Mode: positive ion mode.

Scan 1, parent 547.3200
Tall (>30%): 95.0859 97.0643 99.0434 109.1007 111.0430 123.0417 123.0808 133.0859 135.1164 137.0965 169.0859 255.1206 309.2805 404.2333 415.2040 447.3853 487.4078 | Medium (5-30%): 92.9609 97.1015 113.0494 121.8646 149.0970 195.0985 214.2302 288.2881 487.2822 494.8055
Low-mass fragments fit 137.0965 C9H13O+, 135.1164 C10H15+, 133.0859 C6H13O3+, 123.0808 C8H11O+, 109.1007 C8H13+, 97.1015 C7H13+, 95.0859 C7H11+. RT = 622 s

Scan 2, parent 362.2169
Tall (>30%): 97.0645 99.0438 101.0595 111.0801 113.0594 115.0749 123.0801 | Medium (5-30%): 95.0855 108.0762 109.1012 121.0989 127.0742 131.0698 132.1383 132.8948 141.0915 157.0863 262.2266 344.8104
Likely formula C17H28O7 ([M+NH4]+, ion C17H32NO7+). Confidence 0.80. RT = 626 s.
Annotated peaks: 95.0855 C7H11+ | 97.0645 C6H9O+ | 99.0438 C5H7O2+ | 101.0595 C5H9O2+ | 109.1012 C8H13+ | 111.0801 C7H11O+ | 113.0594 C6H9O2+ | 115.0749 C6H11O2+ | 123.0801 C8H11O+ | 131.0698 C6H11O3+ | 141.0915 C8H13O2+ | 157.0863 C8H13O3+

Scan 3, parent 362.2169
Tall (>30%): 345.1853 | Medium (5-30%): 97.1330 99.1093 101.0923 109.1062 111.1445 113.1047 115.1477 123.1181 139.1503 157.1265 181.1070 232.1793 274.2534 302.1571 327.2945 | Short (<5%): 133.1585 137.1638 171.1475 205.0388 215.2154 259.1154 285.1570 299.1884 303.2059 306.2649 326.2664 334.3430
The ion is C17H32NO7+. This scan alone may not settle the call. RT = 627 s

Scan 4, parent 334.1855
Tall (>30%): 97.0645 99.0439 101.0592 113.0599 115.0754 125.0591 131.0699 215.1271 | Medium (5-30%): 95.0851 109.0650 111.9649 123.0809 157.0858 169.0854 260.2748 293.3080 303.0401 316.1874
Ion formula probably C15H28NO7+. This spectrum alone may not be enough to confirm it. Confidence 0.82. RT = 630 s.
Annotated peaks: 95.0851 C7H11+ | 97.0645 C6H9O+ | 99.0439 C5H7O2+ | 101.0592 C5H9O2+ | 109.0650 C7H9O+ | 113.0599 C6H9O2+ | 115.0754 C6H11O2+ | 123.0809 C8H11O+ | 125.0591 C7H9O2+ | 131.0699 C6H11O3+ | 157.0858 C8H13O3+ (loss of C7H15NO4) | 169.0854 C9H13O3+ (loss of C6H15NO4) | 215.1271 C11H19O4+ (loss of C4H9NO3)

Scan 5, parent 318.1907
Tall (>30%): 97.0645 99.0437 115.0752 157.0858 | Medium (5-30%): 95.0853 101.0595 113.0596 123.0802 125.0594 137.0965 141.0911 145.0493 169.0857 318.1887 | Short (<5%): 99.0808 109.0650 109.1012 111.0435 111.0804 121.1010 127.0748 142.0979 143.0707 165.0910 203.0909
Likely formula C15H24O6 ([M+NH4]+, ion C15H28NO6+). Confidence 0.88. RT = 631 s.
Annotated peaks: 95.0853 C7H11+ | 97.0645 C6H9O+ | 99.0437 C5H7O2+ | 101.0595 C5H9O2+ | 111.0435 C6H7O2+ | 113.0596 C6H9O2+ | 115.0752 C6H11O2+ | 123.0802 C8H11O+ (loss of C7H17NO5) | 125.0594 C7H9O2+ (loss of C8H19NO4) | 137.0965 C9H13O+ (loss of C6H15NO5) | 141.0911 C8H13O2+ (loss of C7H15NO4) | 145.0493 C6H9O4+ (loss of C9H19NO2) | 157.0858 C8H13O3+ (loss of C7H15NO3) | 169.0857 C9H13O3+ (loss of C6H15NO3) | 318.1887 precursor
Possible structures for C15H24O6 [M+NH4]+ (probability): CC=COC1C(C2COC(C)(C)O2)OC2OC(C)(C)OC21: 11% | none of these: 89%

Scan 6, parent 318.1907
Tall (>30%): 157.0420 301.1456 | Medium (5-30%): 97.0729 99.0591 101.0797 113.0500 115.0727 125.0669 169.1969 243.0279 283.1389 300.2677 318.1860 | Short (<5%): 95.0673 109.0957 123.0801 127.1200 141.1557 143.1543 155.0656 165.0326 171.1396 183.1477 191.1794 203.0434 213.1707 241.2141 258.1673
The ion is C15H28NO6+. This scan alone may not settle the call. Much of the strong signal is not assigned to this ion. RT = 632 s

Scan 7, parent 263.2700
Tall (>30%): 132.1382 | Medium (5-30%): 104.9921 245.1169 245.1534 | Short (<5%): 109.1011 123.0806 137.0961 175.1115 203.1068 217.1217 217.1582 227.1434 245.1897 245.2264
Ion formula probably C14H35N2O2+. Confidence 0.74. RT = 637 s.
Annotated peaks: 132.1382 C7H18NO+ (loss of C7H17NO)

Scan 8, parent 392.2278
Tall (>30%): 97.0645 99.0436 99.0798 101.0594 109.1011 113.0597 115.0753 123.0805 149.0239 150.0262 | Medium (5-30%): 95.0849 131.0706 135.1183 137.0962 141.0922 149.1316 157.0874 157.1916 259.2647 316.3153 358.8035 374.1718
Low-mass fragments fit 137.0962 C9H13O+, 131.0706 C6H11O3+, 123.0805 C8H11O+, 115.0753 C6H11O2+, 113.0597 C6H9O2+, 109.1011 C8H13+, 101.0594 C5H9O2+, 99.0436 C5H7O2+, 97.0645 C6H9O+, 95.0849 C7H11+. RT = 638 s

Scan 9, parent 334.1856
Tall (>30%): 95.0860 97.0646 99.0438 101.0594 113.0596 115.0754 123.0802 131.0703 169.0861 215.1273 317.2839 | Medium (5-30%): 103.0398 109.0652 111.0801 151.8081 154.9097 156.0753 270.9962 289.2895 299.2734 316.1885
Ion formula probably C15H28NO7+. This spectrum alone may not be enough to confirm it. Confidence 0.82. RT = 639 s.
Annotated peaks: 95.0860 C7H11+ | 97.0646 C6H9O+ | 99.0438 C5H7O2+ | 101.0594 C5H9O2+ | 103.0398 C4H7O3+ | 109.0652 C7H9O+ | 111.0801 C7H11O+ | 113.0596 C6H9O2+ | 115.0754 C6H11O2+ | 123.0802 C8H11O+ | 131.0703 C6H11O3+ | 169.0861 C9H13O3+ (loss of C6H15NO4) | 215.1273 C11H19O4+ (loss of C4H9NO3)

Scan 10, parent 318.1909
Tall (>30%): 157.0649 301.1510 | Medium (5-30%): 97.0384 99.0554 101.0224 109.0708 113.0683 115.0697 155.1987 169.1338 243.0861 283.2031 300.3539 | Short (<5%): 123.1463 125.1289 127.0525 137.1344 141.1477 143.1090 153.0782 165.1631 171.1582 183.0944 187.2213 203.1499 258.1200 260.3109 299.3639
The ion is C15H28NO6+. This scan alone may not settle the call. RT = 641 s

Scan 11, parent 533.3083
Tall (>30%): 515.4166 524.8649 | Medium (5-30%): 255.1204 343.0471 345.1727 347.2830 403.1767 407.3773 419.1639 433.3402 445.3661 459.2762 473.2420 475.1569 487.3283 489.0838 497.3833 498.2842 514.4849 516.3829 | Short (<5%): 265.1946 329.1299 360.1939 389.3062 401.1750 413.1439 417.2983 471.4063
Ion formula probably C30H45O8+. This scan alone may not settle the call. RT = 644 s

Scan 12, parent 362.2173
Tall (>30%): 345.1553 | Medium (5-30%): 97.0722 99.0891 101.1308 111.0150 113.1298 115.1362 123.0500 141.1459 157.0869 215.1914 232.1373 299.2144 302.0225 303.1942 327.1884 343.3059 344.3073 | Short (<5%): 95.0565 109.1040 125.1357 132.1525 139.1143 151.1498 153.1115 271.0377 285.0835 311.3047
The ion is C17H32NO7+. This scan alone may not settle the call. RT = 647 s

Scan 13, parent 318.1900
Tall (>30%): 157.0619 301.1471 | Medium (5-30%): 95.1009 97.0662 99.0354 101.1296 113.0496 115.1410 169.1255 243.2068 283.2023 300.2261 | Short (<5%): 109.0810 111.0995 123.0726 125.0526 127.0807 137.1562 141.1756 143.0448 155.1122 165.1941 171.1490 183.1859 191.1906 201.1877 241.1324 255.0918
The ion is C15H28NO6+. This scan alone may not settle the call. Much of the strong signal is not assigned to this ion. RT = 652 s

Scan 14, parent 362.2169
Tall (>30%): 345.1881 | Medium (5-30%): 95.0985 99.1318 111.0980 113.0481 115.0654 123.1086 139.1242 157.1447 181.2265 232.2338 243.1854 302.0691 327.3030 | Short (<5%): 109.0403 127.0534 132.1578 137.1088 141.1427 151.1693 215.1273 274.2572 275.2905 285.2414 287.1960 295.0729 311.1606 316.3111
The ion is C17H32NO7+. This scan alone may not settle the call. RT = 656 s

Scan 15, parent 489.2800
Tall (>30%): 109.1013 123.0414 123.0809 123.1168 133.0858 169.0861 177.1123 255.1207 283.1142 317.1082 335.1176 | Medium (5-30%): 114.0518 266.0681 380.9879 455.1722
Low-mass fragments fit 169.0861 C9H13O3+, 133.0858 C6H13O3+, 123.1168 C9H15+, 123.0809 C8H11O+, 109.1013 C8H13+. RT = 660 s

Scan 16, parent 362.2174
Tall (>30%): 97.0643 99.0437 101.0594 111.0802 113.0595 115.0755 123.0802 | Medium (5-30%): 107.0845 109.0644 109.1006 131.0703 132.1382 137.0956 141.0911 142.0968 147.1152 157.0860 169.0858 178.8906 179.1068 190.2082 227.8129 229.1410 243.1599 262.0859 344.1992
Likely formula C17H28O7 ([M+NH4]+, ion C17H32NO7+). Confidence 0.79. RT = 664 s.
Annotated peaks: 97.0643 C6H9O+ | 99.0437 C5H7O2+ | 101.0594 C5H9O2+ | 107.0845 C8H11+ | 109.0644 C7H9O+ | 109.1006 C8H13+ | 111.0802 C7H11O+ | 113.0595 C6H9O2+ | 115.0755 C6H11O2+ | 123.0802 C8H11O+ | 131.0703 C6H11O3+ | 137.0956 C9H13O+ | 141.0911 C8H13O2+ | 157.0860 C8H13O3+ | 169.0858 C9H13O3+ (loss of C8H19NO4) | 179.1068 C11H15O2+ (loss of C6H17NO5) | 243.1599 C13H23O4+ (loss of C4H9NO3)

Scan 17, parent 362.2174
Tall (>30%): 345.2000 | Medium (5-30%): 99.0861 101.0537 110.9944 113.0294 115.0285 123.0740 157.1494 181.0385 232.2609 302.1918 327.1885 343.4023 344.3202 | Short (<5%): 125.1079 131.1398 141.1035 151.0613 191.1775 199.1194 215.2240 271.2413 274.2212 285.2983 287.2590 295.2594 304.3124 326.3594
The ion is C17H32NO7+. This scan alone may not settle the call. RT = 664 s

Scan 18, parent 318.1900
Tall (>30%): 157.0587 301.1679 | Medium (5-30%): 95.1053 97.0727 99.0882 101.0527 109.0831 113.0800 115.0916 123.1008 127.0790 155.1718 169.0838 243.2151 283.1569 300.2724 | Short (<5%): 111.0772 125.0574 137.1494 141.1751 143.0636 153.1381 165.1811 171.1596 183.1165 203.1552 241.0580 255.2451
Ion formula probably C15H28NO6+. This scan alone may not settle the call. RT = 670 s

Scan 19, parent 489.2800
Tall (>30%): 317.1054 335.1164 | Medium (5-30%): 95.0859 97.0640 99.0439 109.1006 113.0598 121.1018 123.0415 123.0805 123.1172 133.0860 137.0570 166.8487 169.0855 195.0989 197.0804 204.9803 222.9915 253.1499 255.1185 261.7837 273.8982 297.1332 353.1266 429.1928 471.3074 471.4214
Low-mass fragments fit 133.0860 C6H13O3+, 123.1172 C9H15+, 123.0805 C8H11O+, 113.0598 C6H9O2+, 109.1006 C8H13+, 99.0439 C5H7O2+, 95.0859 C7H11+. RT = 674 s

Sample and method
Sample origin: Homo sapiens
Mass spectrometer: LTQ Velos ETD
Study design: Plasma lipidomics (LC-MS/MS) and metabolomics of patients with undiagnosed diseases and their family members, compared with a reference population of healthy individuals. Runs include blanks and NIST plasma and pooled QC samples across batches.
Material: blood plasma
Method: LC-MS/MS lipidomics, positive mode
Project: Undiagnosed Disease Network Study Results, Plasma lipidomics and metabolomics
